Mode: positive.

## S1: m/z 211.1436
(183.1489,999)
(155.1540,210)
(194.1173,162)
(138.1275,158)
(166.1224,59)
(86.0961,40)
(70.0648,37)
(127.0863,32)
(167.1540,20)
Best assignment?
Likely formula C11H18N2O2 ([M+H]+, ion C11H19N2O2+). Likely class: Carboxylic acids and derivatives. Eluted at 972 s.
Peaks: m/z 194.1173 C11H16NO2+ loss of NH3 | m/z 183.1489 C10H19N2O+ loss of CO | m/z 166.1224 C10H16NO+ loss of CH3NO | m/z 155.1540 C9H19N2+ loss of C2O2 | m/z 138.1275 C9H16N+ loss of C2H3NO2 | m/z 86.0961 C5H12N+ loss of C6H7NO2

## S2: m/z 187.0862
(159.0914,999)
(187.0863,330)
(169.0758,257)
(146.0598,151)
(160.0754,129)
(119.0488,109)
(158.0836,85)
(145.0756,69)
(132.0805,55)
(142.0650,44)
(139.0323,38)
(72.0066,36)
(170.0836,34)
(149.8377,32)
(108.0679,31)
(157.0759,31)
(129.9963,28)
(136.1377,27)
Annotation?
Likely formula C11H10N2O ([M+H]+, ion C11H11N2O+). Eluted at 973 s.
Peaks: m/z 187.0863 C11H11N2O+ precursor | m/z 169.0758 C11H9N2+ loss of H2O | m/z 160.0754 C10H10NO+ loss of HCN | m/z 159.0914 C10H11N2+ loss of CO | m/z 146.0598 C9H8NO+ loss of C2H3N | m/z 145.0756 C9H9N2+ loss of C2H2O | m/z 142.0650 C10H8N+ loss of CH3NO | m/z 132.0805 C9H10N+ loss of C2HNO | m/z 119.0488 C8H7O+ loss of C3H4N2

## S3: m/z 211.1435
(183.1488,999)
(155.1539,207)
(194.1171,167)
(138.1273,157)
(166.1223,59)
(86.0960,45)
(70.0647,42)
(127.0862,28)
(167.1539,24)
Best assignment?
Likely formula C11H18N2O2 ([M+H]+, ion C11H19N2O2+). Likely class: Carboxylic acids and derivatives. Eluted at 1005 s.
Peaks: m/z 194.1171 C11H16NO2+ loss of NH3 | m/z 183.1488 C10H19N2O+ loss of CO | m/z 166.1223 C10H16NO+ loss of CH3NO | m/z 155.1539 C9H19N2+ loss of C2O2 | m/z 138.1273 C9H16N+ loss of C2H3NO2 | m/z 86.0960 C5H12N+ loss of C6H7NO2 | m/z 70.0647 C4H8N+ loss of C7H11NO2

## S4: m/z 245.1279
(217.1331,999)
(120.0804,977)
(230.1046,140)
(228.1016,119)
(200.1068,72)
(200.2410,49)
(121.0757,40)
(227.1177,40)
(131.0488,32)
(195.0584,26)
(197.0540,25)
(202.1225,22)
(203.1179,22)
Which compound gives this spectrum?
Tentatively cyclo(L-Phe-D-Pro), O=C1NC(Cc2ccccc2)C(=O)N2CCCC12 or a related isomer (C14H16N2O2, [M+H]+). Likely class: Carboxylic acids and derivatives. Eluted at 1006 s.
Structure candidates for C14H16N2O2 [M+H]+, most likely first: cyclo(L-Phe-D-Pro), O=C1NC(Cc2ccccc2)C(=O)N2CCCC12, p=46% | none of these, p=54%
Peaks: m/z 230.1046 C13H14N2O2+• | m/z 228.1016 C14H14NO2+ loss of NH3 | m/z 227.1177 C14H15N2O+ loss of H2O | m/z 217.1331 C13H17N2O+ loss of CO | m/z 200.1068 C13H14NO+ loss of CH3NO | m/z 121.0757 C7H9N2+ loss of C7H8O2 | m/z 120.0804 C8H10N+ loss of C6H7NO2

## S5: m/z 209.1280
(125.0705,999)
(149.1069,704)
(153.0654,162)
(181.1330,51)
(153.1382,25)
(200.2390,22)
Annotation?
Ion formula probably C11H17N2O2+. Eluted at 1007 s.
Peaks: m/z 181.1330 C10H17N2O+ loss of CO | m/z 153.0654 C7H9N2O2+ loss of C4H8 | m/z 149.1069 C9H13N2+ loss of C2H4O2 | m/z 125.0705 C6H9N2O+ loss of C5H8O

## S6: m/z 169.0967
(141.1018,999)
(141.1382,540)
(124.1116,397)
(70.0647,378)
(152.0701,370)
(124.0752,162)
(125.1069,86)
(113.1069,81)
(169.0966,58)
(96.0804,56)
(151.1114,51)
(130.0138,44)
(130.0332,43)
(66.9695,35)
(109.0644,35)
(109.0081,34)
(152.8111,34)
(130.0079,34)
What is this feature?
Likely formula C8H12N2O2 ([M+H]+, ion C8H13N2O2+). Likely class: Carboxylic acids and derivatives. Eluted at 1007 s.
Structure candidates for C8H12N2O2 [M+H]+, most likely first: Cyclo(-Ala-Pro), CC1N=C(O)C2CCCN2C1=O, p=32% | none of these, p=68%
Peaks: m/z 169.0966 C8H13N2O2+ precursor | m/z 152.0701 C8H10NO2+ loss of NH3 | m/z 141.1018 C7H13N2O+ loss of CO | m/z 125.1069 C7H13N2+ loss of CO2 | m/z 124.0752 C7H10NO+ loss of CH3NO | m/z 113.1069 C6H13N2+ loss of C2O2 | m/z 96.0804 C6H10N+ loss of C2H3NO2 | m/z 70.0647 C4H8N+ loss of C4H5NO2

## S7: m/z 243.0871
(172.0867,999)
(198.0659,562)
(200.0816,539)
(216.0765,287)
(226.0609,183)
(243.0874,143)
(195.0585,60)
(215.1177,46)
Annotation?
Likely lumichrome, Cc1cc2nc3[nH]c(=O)[nH]c(=O)c3nc2cc1C (C12H10N4O2, [M+H]+). Likely class: Pteridines and derivatives. Eluted at 1026 s.
Structure candidates for C12H10N4O2 [M+H]+, most likely first: lumichrome, Cc1cc2nc3[nH]c(=O)[nH]c(=O)c3nc2cc1C, p=89% | none of these, p=11%
Peaks: m/z 243.0874 C12H11N4O2+ precursor | m/z 226.0609 C12H8N3O2+ loss of NH3 | m/z 216.0765 C11H10N3O2+ loss of HCN | m/z 200.0816 C11H10N3O+ loss of HNCO | m/z 198.0659 C11H8N3O+ loss of CH3NO | m/z 172.0867 C10H10N3+ loss of C2HNO2

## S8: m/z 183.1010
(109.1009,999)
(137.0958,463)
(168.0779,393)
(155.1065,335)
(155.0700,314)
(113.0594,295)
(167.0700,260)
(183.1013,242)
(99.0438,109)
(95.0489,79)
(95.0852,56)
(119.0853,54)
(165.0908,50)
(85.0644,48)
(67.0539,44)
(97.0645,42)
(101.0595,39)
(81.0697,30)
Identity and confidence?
Likely formula C10H14O3 ([M+H]+, ion C10H15O3+). Eluted at 1045 s.
Peaks: m/z 183.1013 C10H15O3+ precursor | m/z 168.0779 C9H12O3+• | m/z 167.0700 C9H11O3+ loss of CH4 | m/z 165.0908 C10H13O2+ loss of H2O | m/z 155.1065 C9H15O2+ loss of CO | m/z 155.0700 C8H11O3+ loss of C2H4 | m/z 137.0958 C9H13O+ loss of CH2O2 | m/z 119.0853 C9H11+ loss of CH2O2 + H2O | m/z 113.0594 C6H9O2+ loss of C4H6O | m/z 109.1009 C8H13+ loss of C2H2O3 | m/z 99.0438 C5H7O2+ loss of C5H8O | m/z 97.0645 C6H9O+ loss of C4H6O2 | m/z 95.0852 C7H11+ loss of C3H4O3 | m/z 95.0489 C6H7O+ loss of C4H8O2 | m/z 85.0644 C5H9O+ loss of C5H6O2 | m/z 67.0539 C5H7+ loss of C5H8O3

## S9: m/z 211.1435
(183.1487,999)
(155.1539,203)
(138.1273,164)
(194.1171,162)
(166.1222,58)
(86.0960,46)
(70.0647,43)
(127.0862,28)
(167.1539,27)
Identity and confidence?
Likely formula C11H18N2O2 ([M+H]+, ion C11H19N2O2+). Likely class: Carboxylic acids and derivatives. Eluted at 1046 s.
Peaks: m/z 194.1171 C11H16NO2+ loss of NH3 | m/z 183.1487 C10H19N2O+ loss of CO | m/z 166.1222 C10H16NO+ loss of CH3NO | m/z 155.1539 C9H19N2+ loss of C2O2 | m/z 138.1273 C9H16N+ loss of C2H3NO2 | m/z 86.0960 C5H12N+ loss of C6H7NO2 | m/z 70.0647 C4H8N+ loss of C7H11NO2

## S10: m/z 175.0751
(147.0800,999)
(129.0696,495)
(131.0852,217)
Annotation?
Ion formula probably C11H11O2+. Eluted at 1082 s.
Peaks: m/z 147.0800 C10H11O+ loss of CO | m/z 131.0852 C10H11+ loss of CO2 | m/z 129.0696 C10H9+ loss of CH2O2

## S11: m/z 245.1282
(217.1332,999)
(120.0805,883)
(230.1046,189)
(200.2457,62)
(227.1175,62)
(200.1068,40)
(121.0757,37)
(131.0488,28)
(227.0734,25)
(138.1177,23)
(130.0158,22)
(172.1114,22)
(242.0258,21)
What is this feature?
Tentatively cyclo(L-Phe-D-Pro), O=C1NC(Cc2ccccc2)C(=O)N2CCCC12 or a related isomer (C14H16N2O2, [M+H]+). Likely class: Carboxylic acids and derivatives. Eluted at 1087 s.
Structure candidates for C14H16N2O2 [M+H]+, most likely first: cyclo(L-Phe-D-Pro), O=C1NC(Cc2ccccc2)C(=O)N2CCCC12, p=47% | none of these, p=53%
Peaks: m/z 230.1046 C13H14N2O2+• | m/z 227.1175 C14H15N2O+ loss of H2O | m/z 217.1332 C13H17N2O+ loss of CO | m/z 120.0805 C8H10N+ loss of C6H7NO2

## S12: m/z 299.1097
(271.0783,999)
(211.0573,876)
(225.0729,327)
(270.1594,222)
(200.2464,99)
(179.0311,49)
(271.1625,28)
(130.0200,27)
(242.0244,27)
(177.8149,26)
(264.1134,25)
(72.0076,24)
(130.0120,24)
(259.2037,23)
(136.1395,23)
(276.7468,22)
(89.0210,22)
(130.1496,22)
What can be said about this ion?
Likely Triethyl citrate, CCOC(=O)CC(O)(CC(=O)OCC)C(=O)OCC (C12H20O7, [M+Na]+). Likely class: Carboxylic acids and derivatives. Eluted at 1095 s.
Structure candidates for C12H20O7 [M+Na]+, most likely first: Triethyl citrate, CCOC(=O)CC(O)(CC(=O)OCC)C(=O)OCC, p=89% | none of these, p=11%
Peaks: m/z 271.0783 C10H16NaO7+ loss of C2H4 | m/z 225.0729 C9H14NaO5+ loss of C3H6O2 | m/z 211.0573 C8H12NaO5+ loss of C4H8O2 | m/z 179.0311 C7H8NaO4+ loss of C5H12O3

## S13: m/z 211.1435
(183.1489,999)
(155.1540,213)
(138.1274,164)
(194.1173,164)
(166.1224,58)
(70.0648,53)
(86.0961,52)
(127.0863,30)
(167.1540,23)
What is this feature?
Likely formula C11H18N2O2 ([M+H]+, ion C11H19N2O2+). Likely class: Carboxylic acids and derivatives. Eluted at 1101 s.
Peaks: m/z 194.1173 C11H16NO2+ loss of NH3 | m/z 183.1489 C10H19N2O+ loss of CO | m/z 166.1224 C10H16NO+ loss of CH3NO | m/z 155.1540 C9H19N2+ loss of C2O2 | m/z 138.1274 C9H16N+ loss of C2H3NO2 | m/z 86.0961 C5H12N+ loss of C6H7NO2 | m/z 70.0648 C4H8N+ loss of C7H11NO2

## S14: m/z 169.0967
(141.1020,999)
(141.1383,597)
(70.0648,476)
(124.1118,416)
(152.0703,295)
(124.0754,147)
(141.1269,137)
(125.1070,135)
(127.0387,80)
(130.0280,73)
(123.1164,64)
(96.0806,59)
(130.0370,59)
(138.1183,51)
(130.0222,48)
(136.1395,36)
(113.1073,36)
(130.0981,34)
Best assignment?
Likely formula C8H12N2O2 ([M+H]+, ion C8H13N2O2+). Likely class: Carboxylic acids and derivatives. Eluted at 1120 s.
Structure candidates for C8H12N2O2 [M+H]+, most likely first: Cyclo(-Ala-Pro), CC1N=C(O)C2CCCN2C1=O, p=32% | none of these, p=68%
Peaks: m/z 152.0703 C8H10NO2+ loss of NH3 | m/z 141.1020 C7H13N2O+ loss of CO | m/z 125.1070 C7H13N2+ loss of CO2 | m/z 124.0754 C7H10NO+ loss of CH3NO | m/z 96.0806 C6H10N+ loss of C2H3NO2 | m/z 70.0648 C4H8N+ loss of C4H5NO2

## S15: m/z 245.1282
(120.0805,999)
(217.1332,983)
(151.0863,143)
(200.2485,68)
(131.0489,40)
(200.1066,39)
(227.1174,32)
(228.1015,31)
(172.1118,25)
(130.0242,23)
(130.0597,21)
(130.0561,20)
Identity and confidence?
Tentatively cyclo(L-Phe-D-Pro), O=C1NC(Cc2ccccc2)C(=O)N2CCCC12 or a related isomer (C14H16N2O2, [M+H]+). Likely class: Carboxylic acids and derivatives. Eluted at 1127 s.
Structure candidates for C14H16N2O2 [M+H]+, most likely first: cyclo(L-Phe-D-Pro), O=C1NC(Cc2ccccc2)C(=O)N2CCCC12, p=47% | none of these, p=53%
Peaks: m/z 217.1332 C13H17N2O+ loss of CO | m/z 151.0863 C8H11N2O+ loss of C6H6O | m/z 120.0805 C8H10N+ loss of C6H7NO2

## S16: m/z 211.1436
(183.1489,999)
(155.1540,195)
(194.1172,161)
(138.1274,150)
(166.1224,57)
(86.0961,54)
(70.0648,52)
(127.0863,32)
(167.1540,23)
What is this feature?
Likely formula C11H18N2O2 ([M+H]+, ion C11H19N2O2+). Likely class: Carboxylic acids and derivatives. Eluted at 1150 s.
Peaks: m/z 194.1172 C11H16NO2+ loss of NH3 | m/z 183.1489 C10H19N2O+ loss of CO | m/z 166.1224 C10H16NO+ loss of CH3NO | m/z 155.1540 C9H19N2+ loss of C2O2 | m/z 138.1274 C9H16N+ loss of C2H3NO2 | m/z 86.0961 C5H12N+ loss of C6H7NO2 | m/z 70.0648 C4H8N+ loss of C7H11NO2

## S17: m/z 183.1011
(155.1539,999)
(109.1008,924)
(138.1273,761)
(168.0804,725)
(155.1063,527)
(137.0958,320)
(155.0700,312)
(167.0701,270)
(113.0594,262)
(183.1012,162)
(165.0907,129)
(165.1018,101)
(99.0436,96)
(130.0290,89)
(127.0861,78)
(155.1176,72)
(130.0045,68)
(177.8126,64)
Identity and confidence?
The ion is C10H15O3+. Eluted at 1152 s.
Structure candidates for C10H14O3 [M+H]+, most likely first: Camphoric anhydride, CC12CCC(C(=O)OC1=O)C2(C)C, p=8% | 3a,7a-dimethyl-4,5,6,7-tetrahydro-2-benzofuran-1,3-dione, CC12CCCCC1(C)C(=O)OC2=O, p=3% | none of these, p=89%
Peaks: m/z 183.1012 C10H15O3+ precursor | m/z 167.0701 C9H11O3+ loss of CH4 | m/z 165.0907 C10H13O2+ loss of H2O | m/z 155.1063 C9H15O2+ loss of CO | m/z 155.0700 C8H11O3+ loss of C2H4 | m/z 137.0958 C9H13O+ loss of CH2O2 | m/z 113.0594 C6H9O2+ loss of C4H6O | m/z 109.1008 C8H13+ loss of C2H2O3 | m/z 99.0436 C5H7O2+ loss of C5H8O

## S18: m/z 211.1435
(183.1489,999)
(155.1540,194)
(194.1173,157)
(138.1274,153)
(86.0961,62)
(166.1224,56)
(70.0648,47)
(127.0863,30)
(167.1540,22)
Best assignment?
Likely formula C11H18N2O2 ([M+H]+, ion C11H19N2O2+). Likely class: Carboxylic acids and derivatives. Eluted at 1184 s.
Peaks: m/z 194.1173 C11H16NO2+ loss of NH3 | m/z 183.1489 C10H19N2O+ loss of CO | m/z 166.1224 C10H16NO+ loss of CH3NO | m/z 155.1540 C9H19N2+ loss of C2O2 | m/z 138.1274 C9H16N+ loss of C2H3NO2 | m/z 86.0961 C5H12N+ loss of C6H7NO2 | m/z 70.0648 C4H8N+ loss of C7H11NO2

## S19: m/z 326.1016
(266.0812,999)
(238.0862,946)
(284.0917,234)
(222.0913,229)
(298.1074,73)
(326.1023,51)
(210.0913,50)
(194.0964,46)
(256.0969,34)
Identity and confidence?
Ion formula probably C18H16NO5+. Eluted at 1207 s.
Peaks: m/z 326.1023 C18H16NO5+ precursor | m/z 298.1074 C17H16NO4+ loss of CO | m/z 284.0917 C16H14NO4+ loss of C2H2O | m/z 266.0812 C16H12NO3+ loss of C2H4O2 | m/z 238.0862 C15H12NO2+ loss of C3H4O3 | m/z 222.0913 C15H12NO+ loss of C3H4O4 | m/z 210.0913 C14H12NO+ loss of C4H4O4 | m/z 194.0964 C14H12N+ loss of C4H4O5

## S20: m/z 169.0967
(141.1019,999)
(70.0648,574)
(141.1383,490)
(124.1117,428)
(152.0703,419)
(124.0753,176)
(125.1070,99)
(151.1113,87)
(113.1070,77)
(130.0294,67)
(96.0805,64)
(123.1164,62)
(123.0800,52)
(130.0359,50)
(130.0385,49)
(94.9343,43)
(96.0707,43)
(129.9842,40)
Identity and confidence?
Likely formula C8H12N2O2 ([M+H]+, ion C8H13N2O2+). Likely class: Carboxylic acids and derivatives. Eluted at 1228 s.
Structure candidates for C8H12N2O2 [M+H]+, most likely first: Cyclo(-Ala-Pro), CC1N=C(O)C2CCCN2C1=O, p=32% | none of these, p=68%
Peaks: m/z 152.0703 C8H10NO2+ loss of NH3 | m/z 141.1019 C7H13N2O+ loss of CO | m/z 125.1070 C7H13N2+ loss of CO2 | m/z 124.0753 C7H10NO+ loss of CH3NO | m/z 113.1070 C6H13N2+ loss of C2O2 | m/z 96.0805 C6H10N+ loss of C2H3NO2 | m/z 70.0648 C4H8N+ loss of C4H5NO2

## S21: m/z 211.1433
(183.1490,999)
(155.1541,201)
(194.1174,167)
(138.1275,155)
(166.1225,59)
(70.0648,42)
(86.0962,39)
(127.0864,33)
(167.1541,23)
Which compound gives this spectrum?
Likely formula C11H18N2O2 ([M+H]+, ion C11H19N2O2+). Likely class: Carboxylic acids and derivatives. Eluted at 1243 s.
Peaks: m/z 194.1174 C11H16NO2+ loss of NH3 | m/z 183.1490 C10H19N2O+ loss of CO | m/z 166.1225 C10H16NO+ loss of CH3NO | m/z 155.1541 C9H19N2+ loss of C2O2 | m/z 138.1275 C9H16N+ loss of C2H3NO2 | m/z 70.0648 C4H8N+ loss of C7H11NO2

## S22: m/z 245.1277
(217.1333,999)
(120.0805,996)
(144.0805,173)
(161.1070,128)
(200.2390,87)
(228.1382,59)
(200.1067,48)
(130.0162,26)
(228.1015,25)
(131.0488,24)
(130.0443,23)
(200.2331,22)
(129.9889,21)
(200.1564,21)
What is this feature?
Tentatively cyclo(L-Phe-D-Pro), O=C1NC(Cc2ccccc2)C(=O)N2CCCC12 or a related isomer (C14H16N2O2, [M+H]+). Likely class: Carboxylic acids and derivatives. Eluted at 1244 s.
Structure candidates for C14H16N2O2 [M+H]+, most likely first: cyclo(L-Phe-D-Pro), O=C1NC(Cc2ccccc2)C(=O)N2CCCC12, p=46% | none of these, p=54%
Peaks: m/z 217.1333 C13H17N2O+ loss of CO | m/z 200.1067 C13H14NO+ loss of CH3NO | m/z 161.1070 C10H13N2+ loss of C4H4O2 | m/z 144.0805 C10H10N+ loss of C4H7NO2 | m/z 120.0805 C8H10N+ loss of C6H7NO2

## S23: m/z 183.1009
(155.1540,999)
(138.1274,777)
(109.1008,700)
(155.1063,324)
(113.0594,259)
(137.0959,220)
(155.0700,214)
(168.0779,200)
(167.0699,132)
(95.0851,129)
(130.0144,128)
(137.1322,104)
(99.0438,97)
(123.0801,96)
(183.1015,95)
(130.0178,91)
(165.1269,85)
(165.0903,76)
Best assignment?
The ion is C10H15O3+. Eluted at 1245 s.
Structure candidates for C10H14O3 [M+H]+, most likely first: Camphoric anhydride, CC12CCC(C(=O)OC1=O)C2(C)C, p=8% | 3a,7a-dimethyl-4,5,6,7-tetrahydro-2-benzofuran-1,3-dione, CC12CCCCC1(C)C(=O)OC2=O, p=3% | none of these, p=89%
Peaks: m/z 183.1015 C10H15O3+ precursor | m/z 168.0779 C9H12O3+• | m/z 167.0699 C9H11O3+ loss of CH4 | m/z 165.0903 C10H13O2+ loss of H2O | m/z 155.1063 C9H15O2+ loss of CO | m/z 155.0700 C8H11O3+ loss of C2H4 | m/z 137.0959 C9H13O+ loss of CH2O2 | m/z 123.0801 C8H11O+ loss of C2H4O2 | m/z 113.0594 C6H9O2+ loss of C4H6O | m/z 109.1008 C8H13+ loss of C2H2O3 | m/z 99.0438 C5H7O2+ loss of C5H8O | m/z 95.0851 C7H11+ loss of C3H4O3

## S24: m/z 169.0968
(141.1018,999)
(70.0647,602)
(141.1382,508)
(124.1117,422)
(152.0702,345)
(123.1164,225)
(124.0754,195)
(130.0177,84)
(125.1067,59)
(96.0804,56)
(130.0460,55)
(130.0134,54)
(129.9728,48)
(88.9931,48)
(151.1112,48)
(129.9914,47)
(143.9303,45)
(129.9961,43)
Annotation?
Likely formula C8H12N2O2 ([M+H]+, ion C8H13N2O2+). Likely class: Carboxylic acids and derivatives. Eluted at 1274 s.
Structure candidates for C8H12N2O2 [M+H]+, most likely first: Cyclo(-Ala-Pro), CC1N=C(O)C2CCCN2C1=O, p=31% | none of these, p=69%
Peaks: m/z 152.0702 C8H10NO2+ loss of NH3 | m/z 141.1018 C7H13N2O+ loss of CO | m/z 125.1067 C7H13N2+ loss of CO2 | m/z 124.0754 C7H10NO+ loss of CH3NO | m/z 96.0804 C6H10N+ loss of C2H3NO2 | m/z 70.0647 C4H8N+ loss of C4H5NO2

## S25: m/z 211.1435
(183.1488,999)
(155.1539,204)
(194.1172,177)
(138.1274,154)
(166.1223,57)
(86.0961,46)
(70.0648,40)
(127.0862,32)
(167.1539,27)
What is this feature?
Likely formula C11H18N2O2 ([M+H]+, ion C11H19N2O2+). Likely class: Carboxylic acids and derivatives. Eluted at 1280 s.
Peaks: m/z 194.1172 C11H16NO2+ loss of NH3 | m/z 183.1488 C10H19N2O+ loss of CO | m/z 166.1223 C10H16NO+ loss of CH3NO | m/z 155.1539 C9H19N2+ loss of C2O2 | m/z 138.1274 C9H16N+ loss of C2H3NO2 | m/z 86.0961 C5H12N+ loss of C6H7NO2 | m/z 70.0648 C4H8N+ loss of C7H11NO2

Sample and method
Species: Streptomyces tendae
Mass spectrometer: LTQ Orbitrap XL
Medium: AM3 medium with 3% sea salt
Strain: VITAKN
Extract: ethyl acetate
Material: culture supernatant extract
Method: LTQ Orbitrap XL
Genome: PRJNA600621
Data set: Streptomyces tendae VITAKN with quorum sensing inhibitory activity
